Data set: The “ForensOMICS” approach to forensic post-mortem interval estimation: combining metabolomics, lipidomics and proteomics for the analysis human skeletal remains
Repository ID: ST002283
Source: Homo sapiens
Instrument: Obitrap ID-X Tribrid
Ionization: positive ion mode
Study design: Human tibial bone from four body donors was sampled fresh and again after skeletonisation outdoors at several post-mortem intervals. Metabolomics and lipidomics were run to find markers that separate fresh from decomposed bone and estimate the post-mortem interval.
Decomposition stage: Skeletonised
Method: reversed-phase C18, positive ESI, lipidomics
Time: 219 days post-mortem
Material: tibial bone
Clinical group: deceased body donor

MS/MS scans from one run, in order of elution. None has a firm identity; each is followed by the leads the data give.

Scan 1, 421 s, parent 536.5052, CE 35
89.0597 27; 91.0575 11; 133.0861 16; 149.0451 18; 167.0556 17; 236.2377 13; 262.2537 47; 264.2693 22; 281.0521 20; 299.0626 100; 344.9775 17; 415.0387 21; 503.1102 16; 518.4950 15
Low-mass fragments fit 89.0597 C4H9O2+. Often a marker: 89.0597 (polyethylene glycol unit); isomers are possible. The spectrum may be mixed.

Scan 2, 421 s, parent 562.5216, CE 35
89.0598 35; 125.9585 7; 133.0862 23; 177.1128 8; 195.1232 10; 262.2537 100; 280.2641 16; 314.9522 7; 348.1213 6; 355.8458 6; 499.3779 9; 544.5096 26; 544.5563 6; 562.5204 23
Tentatively the lipid Cer 36:3;O2 (C36H67NO3, [M+H]+). The spectrum may be mixed.
Peak formulas, by exact mass: m/z 262.2537 C18H32N+; m/z 280.2641 C18H34NO+; m/z 544.5096 C36H66NO2+ (H2O lost); m/z 562.5204 C36H68NO3+ (precursor)

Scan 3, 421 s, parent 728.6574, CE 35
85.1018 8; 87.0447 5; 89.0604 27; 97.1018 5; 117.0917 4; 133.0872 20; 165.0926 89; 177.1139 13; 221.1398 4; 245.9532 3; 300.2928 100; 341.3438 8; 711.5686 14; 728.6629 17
Low-mass fragments fit 97.1018 C7H13+, 85.1018 C6H13+. The spectrum may be mixed.

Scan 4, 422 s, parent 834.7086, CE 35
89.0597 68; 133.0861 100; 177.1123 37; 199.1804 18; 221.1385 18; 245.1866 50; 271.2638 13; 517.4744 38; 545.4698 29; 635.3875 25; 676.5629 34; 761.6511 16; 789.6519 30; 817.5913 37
Low-mass fragments fit 89.0597 C4H9O2+. Often a marker: 89.0597 (polyethylene glycol unit); isomers are possible.

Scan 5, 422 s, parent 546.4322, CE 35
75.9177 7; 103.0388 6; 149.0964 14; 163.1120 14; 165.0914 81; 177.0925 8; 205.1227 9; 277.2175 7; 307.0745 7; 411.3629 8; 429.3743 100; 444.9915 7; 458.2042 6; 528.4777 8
Tentative composition C37H56NO2+.
Peak formulas, by exact mass: m/z 149.0964 C10H13O+; m/z 163.1120 C11H15O+; m/z 165.0914 C10H13O2+; m/z 205.1227 C13H17O2+; m/z 411.3629 C29H47O+ (C8H9NO lost); m/z 429.3743 C29H49O2+ (C8H7N lost)

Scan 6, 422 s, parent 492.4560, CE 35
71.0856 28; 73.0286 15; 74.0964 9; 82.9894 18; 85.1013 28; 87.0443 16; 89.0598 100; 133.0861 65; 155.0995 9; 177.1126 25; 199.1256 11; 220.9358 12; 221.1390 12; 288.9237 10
Low-mass fragments fit 89.0598 C4H9O2+, 87.0443 C4H7O2+, 85.1013 C6H13+, 74.0964 C4H12N+, 73.0286 C3H5O2+, 71.0856 C5H11+. Often a marker: 89.0598 (polyethylene glycol unit); isomers are possible. The spectrum may be mixed.

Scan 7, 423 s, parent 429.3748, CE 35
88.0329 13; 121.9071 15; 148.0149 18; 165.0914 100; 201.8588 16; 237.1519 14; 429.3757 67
Ion formula C29H49O2+; adduct and structure open. This scan alone may not settle the call.
Peak formulas, by exact mass: m/z 165.0914 C10H13O2+; m/z 429.3757 C29H49O2+ (precursor)

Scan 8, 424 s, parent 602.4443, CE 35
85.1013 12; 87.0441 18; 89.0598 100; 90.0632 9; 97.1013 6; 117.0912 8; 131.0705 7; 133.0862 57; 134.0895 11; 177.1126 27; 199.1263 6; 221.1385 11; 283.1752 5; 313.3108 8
Low-mass fragments fit 131.0705 C6H11O3+, 117.0912 C6H13O2+, 97.1013 C7H13+, 89.0598 C4H9O2+, 87.0441 C4H7O2+, 85.1013 C6H13+. Often a marker: 89.0598 (polyethylene glycol unit); isomers are possible. The spectrum may be mixed.

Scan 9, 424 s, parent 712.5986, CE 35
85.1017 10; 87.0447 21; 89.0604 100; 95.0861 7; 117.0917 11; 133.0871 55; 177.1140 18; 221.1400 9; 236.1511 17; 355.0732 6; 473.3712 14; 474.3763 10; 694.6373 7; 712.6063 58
Low-mass fragments fit 117.0917 C6H13O2+, 95.0861 C7H11+, 85.1017 C6H13+. The spectrum may be mixed.

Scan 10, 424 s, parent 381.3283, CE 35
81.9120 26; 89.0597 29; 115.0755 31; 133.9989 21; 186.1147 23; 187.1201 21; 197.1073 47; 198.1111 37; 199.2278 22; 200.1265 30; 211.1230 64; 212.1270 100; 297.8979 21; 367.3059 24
Low-mass fragments fit 115.0755 C6H11O2+, 89.0597 C4H9O2+. Often a marker: 89.0597 (polyethylene glycol unit); isomers are possible.

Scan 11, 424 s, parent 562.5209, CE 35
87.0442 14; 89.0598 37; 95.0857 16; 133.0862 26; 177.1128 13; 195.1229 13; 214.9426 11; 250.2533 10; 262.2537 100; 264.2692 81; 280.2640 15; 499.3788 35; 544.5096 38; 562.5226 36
Tentatively the lipid Cer 36:3;O2 (C36H67NO3, [M+H]+). The spectrum may be mixed.
Peak formulas, by exact mass: m/z 87.0442 C4H7O2+; m/z 95.0857 C7H11+; m/z 250.2533 C17H32N+; m/z 262.2537 C18H32N+; m/z 264.2692 C18H34N+; m/z 280.2640 C18H34NO+; m/z 544.5096 C36H66NO2+ (H2O lost); m/z 562.5226 C36H68NO3+ (precursor)

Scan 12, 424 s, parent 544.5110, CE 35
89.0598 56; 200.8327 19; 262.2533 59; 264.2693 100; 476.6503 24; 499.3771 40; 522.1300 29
Tentative composition C36H66NO2+. This scan alone may not settle the call.
Peak formulas, by exact mass: m/z 262.2533 C18H32N+; m/z 264.2693 C18H34N+

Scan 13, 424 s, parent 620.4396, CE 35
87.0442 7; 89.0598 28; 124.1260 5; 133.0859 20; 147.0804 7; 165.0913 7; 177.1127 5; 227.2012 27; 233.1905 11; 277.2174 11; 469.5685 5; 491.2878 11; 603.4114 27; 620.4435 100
Neutral losses: NH3 to 603.4114. Low-mass fragments fit 165.0913 C10H13O2+, 89.0598 C4H9O2+, 87.0442 C4H7O2+. Often a marker: 89.0598 (polyethylene glycol unit); isomers are possible.

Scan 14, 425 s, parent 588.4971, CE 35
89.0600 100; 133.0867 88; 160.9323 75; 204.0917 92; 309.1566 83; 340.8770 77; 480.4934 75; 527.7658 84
Ion formula C35H67NNaO4+; adduct and structure open. This ion alone may not settle the call.

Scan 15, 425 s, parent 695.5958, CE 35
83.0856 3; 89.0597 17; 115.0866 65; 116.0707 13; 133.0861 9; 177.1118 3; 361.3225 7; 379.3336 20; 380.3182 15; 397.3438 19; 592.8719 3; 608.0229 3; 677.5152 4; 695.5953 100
Tentative composition C41H79N2O6+.
Peak formulas, by exact mass: m/z 83.0856 C6H11+; m/z 115.0866 C5H11N2O+; m/z 116.0707 C5H10NO2+; m/z 361.3225 C23H41N2O+; m/z 379.3336 C23H43N2O2+; m/z 380.3182 C26H40N2+•; m/z 397.3438 C23H45N2O3+; m/z 695.5953 C41H79N2O6+ (precursor)
